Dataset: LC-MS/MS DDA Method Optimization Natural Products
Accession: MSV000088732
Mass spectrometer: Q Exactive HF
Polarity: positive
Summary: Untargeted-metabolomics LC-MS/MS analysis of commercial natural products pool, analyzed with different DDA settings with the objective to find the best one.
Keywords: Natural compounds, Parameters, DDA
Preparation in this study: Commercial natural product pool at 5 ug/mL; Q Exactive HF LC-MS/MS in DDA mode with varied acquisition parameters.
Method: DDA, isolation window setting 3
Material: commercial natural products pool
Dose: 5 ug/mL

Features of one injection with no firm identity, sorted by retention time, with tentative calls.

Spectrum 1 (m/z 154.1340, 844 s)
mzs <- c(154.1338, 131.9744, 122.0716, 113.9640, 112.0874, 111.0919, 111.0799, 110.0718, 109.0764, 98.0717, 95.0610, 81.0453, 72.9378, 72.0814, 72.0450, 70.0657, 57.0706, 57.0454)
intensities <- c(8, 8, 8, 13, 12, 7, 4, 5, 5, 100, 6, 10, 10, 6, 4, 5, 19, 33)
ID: C8H16N3+; most likely C8H15N3 as [M+H]+. No structure assigned.
Peak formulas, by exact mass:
  154.1338 precursor
  112.0874 C5H10N3+ (loss of C3H6)
  111.0919 C6H11N2+ (loss of C2H5N)
  110.0718 C5H8N3+ (loss of C3H8)
  109.0764 C6H9N2+ (loss of C2H7N)
  98.0717 C4H8N3+ (loss of C4H8)
  95.0610 C5H7N2+ (loss of C3H9N)
  81.0453 C4H5N2+ (loss of C4H11N)
  72.0814 C4H10N+ (loss of C4H6N2)
  70.0657 C4H8N+ (loss of C4H8N2)
  57.0706 C4H9+ (loss of C4H7N3)
  57.0454 C2H5N2+ (loss of C6H11N)

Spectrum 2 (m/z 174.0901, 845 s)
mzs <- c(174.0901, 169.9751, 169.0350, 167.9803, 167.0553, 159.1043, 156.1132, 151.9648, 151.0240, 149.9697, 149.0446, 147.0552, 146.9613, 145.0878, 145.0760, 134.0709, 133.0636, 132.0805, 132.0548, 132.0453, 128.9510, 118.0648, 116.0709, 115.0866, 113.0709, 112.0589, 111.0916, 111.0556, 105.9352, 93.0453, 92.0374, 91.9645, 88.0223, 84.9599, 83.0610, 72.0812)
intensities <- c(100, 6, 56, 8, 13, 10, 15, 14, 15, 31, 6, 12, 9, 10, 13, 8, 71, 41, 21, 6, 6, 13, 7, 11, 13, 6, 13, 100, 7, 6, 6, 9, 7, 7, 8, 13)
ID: Precursor loses C2H2O to 132.0805. Low-mass fragments fit 145.0760 C9H9N2+, 132.0805 C9H10N+, 111.0916 C6H11N2+, 72.0812 C4H10N+.

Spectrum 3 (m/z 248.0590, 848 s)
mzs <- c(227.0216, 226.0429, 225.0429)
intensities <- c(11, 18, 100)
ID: Likely siloxane background ion.

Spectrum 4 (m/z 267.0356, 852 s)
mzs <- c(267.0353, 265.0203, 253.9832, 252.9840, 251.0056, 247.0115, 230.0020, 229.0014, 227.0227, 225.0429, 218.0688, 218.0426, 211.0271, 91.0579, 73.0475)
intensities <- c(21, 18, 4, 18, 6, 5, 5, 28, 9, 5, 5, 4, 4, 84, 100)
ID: Likely metal adduct ion. This scan alone may not settle the call.

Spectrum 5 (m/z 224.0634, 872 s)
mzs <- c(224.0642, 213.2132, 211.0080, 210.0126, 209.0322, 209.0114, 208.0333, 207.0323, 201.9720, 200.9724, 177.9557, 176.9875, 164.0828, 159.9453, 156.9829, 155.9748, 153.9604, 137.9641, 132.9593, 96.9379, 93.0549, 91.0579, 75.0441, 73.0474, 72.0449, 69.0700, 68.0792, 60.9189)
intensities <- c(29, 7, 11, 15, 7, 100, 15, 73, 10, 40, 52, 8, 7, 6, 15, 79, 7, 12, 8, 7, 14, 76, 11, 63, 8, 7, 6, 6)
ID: Low-mass fragments fit 93.0549 C3H9O3+, 75.0441 C3H7O2+, 72.0449 C3H6NO+.

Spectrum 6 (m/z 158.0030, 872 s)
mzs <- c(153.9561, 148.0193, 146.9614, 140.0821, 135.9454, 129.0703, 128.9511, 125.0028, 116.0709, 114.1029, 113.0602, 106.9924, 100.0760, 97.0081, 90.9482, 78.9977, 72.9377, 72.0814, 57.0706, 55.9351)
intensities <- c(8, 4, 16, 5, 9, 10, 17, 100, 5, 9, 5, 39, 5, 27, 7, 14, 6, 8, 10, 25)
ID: Unassigned.

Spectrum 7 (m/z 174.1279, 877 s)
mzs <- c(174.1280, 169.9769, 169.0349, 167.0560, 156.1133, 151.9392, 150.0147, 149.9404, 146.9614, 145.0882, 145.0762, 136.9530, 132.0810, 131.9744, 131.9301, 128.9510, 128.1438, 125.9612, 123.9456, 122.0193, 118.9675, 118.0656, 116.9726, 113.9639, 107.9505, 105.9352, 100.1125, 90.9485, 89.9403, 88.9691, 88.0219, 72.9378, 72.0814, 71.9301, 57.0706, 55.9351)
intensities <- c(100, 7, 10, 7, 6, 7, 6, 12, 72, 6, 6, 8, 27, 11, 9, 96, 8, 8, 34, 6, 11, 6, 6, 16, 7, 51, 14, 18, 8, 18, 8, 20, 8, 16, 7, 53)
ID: Best ion formula, uncertain: C12H16N+. Some main peaks are unassigned, so the spectrum may be mixed.

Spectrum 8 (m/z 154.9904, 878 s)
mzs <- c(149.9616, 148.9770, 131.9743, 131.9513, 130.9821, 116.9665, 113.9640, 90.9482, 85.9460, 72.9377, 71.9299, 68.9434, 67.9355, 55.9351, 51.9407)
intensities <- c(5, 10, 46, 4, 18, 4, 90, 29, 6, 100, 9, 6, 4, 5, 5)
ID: Likely inorganic or metal-containing ion.

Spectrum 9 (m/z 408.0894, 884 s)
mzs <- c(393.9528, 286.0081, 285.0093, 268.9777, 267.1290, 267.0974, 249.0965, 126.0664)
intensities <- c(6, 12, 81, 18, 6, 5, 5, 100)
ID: Likely siloxane background ion.

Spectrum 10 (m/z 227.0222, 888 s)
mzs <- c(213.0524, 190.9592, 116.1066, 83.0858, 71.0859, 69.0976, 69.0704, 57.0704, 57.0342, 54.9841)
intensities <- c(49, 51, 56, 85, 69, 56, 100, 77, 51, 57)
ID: Likely siloxane background ion. This scan alone may not settle the call.

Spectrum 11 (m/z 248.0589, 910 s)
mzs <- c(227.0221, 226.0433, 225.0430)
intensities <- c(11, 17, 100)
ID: Likely siloxane background ion.

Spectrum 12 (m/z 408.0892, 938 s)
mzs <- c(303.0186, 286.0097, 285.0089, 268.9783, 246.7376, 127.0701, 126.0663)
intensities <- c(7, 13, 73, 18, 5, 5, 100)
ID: Likely siloxane background ion.

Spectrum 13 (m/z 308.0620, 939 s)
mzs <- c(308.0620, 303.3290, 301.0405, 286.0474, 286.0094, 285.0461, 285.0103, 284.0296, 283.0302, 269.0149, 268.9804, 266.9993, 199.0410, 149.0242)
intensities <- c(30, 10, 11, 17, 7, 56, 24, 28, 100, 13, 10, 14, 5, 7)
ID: Likely metal adduct ion.

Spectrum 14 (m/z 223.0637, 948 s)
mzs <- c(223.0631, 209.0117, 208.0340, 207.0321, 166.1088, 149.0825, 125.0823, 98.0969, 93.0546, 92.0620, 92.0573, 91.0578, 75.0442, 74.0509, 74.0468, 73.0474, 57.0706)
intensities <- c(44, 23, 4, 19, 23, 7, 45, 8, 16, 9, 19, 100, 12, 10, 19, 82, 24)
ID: Likely siloxane background ion. This scan alone may not settle the call.

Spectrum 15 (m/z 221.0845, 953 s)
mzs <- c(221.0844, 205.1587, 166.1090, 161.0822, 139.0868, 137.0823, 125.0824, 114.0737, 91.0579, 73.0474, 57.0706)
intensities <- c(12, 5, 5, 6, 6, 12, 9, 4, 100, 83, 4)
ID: Likely metal adduct ion.

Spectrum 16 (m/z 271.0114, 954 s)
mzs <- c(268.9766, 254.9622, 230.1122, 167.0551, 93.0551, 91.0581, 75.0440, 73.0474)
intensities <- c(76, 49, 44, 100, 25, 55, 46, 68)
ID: Low-mass fragments fit 93.0551 C3H9O3+, 75.0440 C3H7O2+.

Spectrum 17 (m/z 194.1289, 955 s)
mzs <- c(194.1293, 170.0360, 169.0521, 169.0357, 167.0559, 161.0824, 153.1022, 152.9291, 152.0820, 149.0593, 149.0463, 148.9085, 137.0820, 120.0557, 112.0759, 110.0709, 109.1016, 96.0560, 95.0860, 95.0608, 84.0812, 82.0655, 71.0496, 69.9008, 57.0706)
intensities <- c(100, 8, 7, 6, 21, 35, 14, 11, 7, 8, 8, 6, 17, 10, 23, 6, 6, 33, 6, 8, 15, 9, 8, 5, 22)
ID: The ion is C10H16N3O+. This scan alone may not settle the call.
Peak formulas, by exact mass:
  194.1293 precursor
  153.1022 C8H13N2O+ (loss of C2H3N)
  152.0820 C7H10N3O+ (loss of C3H6)
  120.0557 C6H6N3+ (loss of C4H10O)
  112.0759 C6H10NO+ (loss of C4H6N2)
  110.0709 C5H8N3+ (loss of C5H8O)
  109.1016 C8H13+ (loss of C2H3N3O)
  96.0560 C4H6N3+ (loss of C6H10O)
  95.0860 C7H11+ (loss of C3H5N3O)
  95.0608 C5H7N2+ (loss of C5H9NO)
  84.0812 C5H10N+
  82.0655 C5H8N+
  71.0496 C4H7O+
  57.0706 C4H9+
